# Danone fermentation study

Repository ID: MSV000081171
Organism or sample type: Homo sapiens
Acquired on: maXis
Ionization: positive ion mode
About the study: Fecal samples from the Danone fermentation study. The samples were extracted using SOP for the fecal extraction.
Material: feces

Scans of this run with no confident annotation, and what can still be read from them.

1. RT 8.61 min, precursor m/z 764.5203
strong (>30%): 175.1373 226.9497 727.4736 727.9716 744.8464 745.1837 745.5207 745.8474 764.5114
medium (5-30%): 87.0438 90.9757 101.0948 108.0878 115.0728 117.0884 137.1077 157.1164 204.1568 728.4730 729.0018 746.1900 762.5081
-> By mass alone: 137.1077 C8H13N2+, 87.0438 C4H7O2+. No confident formula. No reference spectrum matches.

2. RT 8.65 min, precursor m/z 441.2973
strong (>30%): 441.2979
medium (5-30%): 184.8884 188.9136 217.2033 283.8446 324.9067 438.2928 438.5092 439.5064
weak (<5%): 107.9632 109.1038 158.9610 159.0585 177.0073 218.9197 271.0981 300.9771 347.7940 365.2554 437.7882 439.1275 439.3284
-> Ion formula probably C26H42NaO4+. This scan alone may not settle the call.

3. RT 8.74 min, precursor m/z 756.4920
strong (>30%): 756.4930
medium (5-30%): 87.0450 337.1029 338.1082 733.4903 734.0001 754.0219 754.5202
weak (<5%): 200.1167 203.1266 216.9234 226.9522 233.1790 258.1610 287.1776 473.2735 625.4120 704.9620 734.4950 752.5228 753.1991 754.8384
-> Ion formula probably C40H70NO12+. This scan alone may not settle the call.

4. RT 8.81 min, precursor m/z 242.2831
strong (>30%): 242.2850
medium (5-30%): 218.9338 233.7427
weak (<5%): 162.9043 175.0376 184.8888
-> Ion formula probably C16H36N+.

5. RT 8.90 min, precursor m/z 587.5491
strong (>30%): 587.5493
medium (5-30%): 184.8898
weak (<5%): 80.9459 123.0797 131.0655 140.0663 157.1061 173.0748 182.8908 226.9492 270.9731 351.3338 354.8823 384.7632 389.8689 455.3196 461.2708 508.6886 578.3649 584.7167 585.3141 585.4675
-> Ion formula probably C36H72N2NaO2+. This ion alone may not settle the call.

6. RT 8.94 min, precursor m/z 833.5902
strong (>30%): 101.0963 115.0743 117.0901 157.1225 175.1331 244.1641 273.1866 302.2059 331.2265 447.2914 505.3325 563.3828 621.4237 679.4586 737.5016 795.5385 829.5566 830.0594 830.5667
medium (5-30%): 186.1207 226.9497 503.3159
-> By mass alone: 157.1225 C9H17O2+, 101.0963 C6H13O+. No confident formula. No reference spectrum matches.

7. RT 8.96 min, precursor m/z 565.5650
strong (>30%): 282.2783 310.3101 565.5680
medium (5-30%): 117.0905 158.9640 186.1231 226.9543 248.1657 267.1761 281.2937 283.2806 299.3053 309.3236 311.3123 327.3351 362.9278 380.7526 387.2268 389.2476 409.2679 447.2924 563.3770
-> Ion formula probably C36H73N2O2+. Estimated probability 0.58.
Ranked candidates for C36H72N2O2 [M+H]+: 0.20 N-[2-(hexadecanoylamino)ethyl]octadecanamide, CCCCCCCCCCCCCCCCCC(=O)NCCNC(=O)CCCCCCCCCCCCCCC; 0.12 N-[4-(hexadecanoylamino)butyl]hexadecanamide, CCCCCCCCCCCCCCCC(=O)NCCCCNC(=O)CCCCCCCCCCCCCCC; 0.68 not listed
Annotated peaks: 117.0905 = C6H13O2+; 281.2937 = C18H37N2+; 282.2783 = C18H36NO+; 299.3053 = C18H39N2O+; 310.3101 = C20H40NO+; 327.3351 = C20H43N2O+; 565.5680 = C36H73N2O2+ precursor

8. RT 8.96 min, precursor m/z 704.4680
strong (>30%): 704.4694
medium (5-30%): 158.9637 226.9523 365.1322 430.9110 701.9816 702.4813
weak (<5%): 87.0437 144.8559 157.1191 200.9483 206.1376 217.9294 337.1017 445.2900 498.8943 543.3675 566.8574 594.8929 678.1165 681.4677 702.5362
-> By mass alone: 87.0437 C4H7O2+. No confident formula. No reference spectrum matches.

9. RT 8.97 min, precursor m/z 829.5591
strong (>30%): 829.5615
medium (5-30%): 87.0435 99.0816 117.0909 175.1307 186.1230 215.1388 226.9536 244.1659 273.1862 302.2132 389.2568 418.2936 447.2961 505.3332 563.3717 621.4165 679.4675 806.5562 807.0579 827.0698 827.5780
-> By mass alone: 87.0435 C4H7O2+. No confident formula. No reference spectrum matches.

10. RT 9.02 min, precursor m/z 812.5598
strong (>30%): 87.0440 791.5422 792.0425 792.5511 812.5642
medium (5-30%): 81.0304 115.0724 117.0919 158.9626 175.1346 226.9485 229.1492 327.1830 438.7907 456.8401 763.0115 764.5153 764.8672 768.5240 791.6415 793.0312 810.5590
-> Precursor loses HF to 792.5511. By mass alone: 87.0440 C4H7O2+. No confident formula. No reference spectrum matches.

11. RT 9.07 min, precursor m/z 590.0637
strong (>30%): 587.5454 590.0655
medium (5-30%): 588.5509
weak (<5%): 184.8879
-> Likely inorganic or metal-containing ion. This scan alone may not settle the call. Estimated probability 0.78.

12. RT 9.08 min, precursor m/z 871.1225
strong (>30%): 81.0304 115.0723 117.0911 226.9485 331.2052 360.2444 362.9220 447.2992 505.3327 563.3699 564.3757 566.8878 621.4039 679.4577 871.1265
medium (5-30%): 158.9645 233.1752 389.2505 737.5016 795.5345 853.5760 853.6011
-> By mass alone: 117.0911 C6H13O2+. No confident formula. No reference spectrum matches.

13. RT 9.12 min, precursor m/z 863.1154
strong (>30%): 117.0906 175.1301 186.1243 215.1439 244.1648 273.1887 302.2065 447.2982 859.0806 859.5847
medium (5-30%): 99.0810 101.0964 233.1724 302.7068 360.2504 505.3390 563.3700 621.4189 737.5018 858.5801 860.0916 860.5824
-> By mass alone: 101.0964 C6H13O+, 99.0810 C6H11O+. No confident formula. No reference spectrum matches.

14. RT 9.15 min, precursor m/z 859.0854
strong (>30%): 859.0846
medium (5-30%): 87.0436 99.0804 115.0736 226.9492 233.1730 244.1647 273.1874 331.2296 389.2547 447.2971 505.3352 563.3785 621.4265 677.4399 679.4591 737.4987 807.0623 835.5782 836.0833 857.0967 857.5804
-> By mass alone: 99.0804 C6H11O+, 87.0436 C4H7O2+. No confident formula. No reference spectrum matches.

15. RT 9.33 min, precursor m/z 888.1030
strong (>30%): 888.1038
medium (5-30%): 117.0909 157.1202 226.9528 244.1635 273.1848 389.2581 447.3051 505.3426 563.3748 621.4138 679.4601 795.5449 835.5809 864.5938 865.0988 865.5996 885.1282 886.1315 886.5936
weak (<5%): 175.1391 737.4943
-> By mass alone: 117.0909 C6H13O2+. No confident formula. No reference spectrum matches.
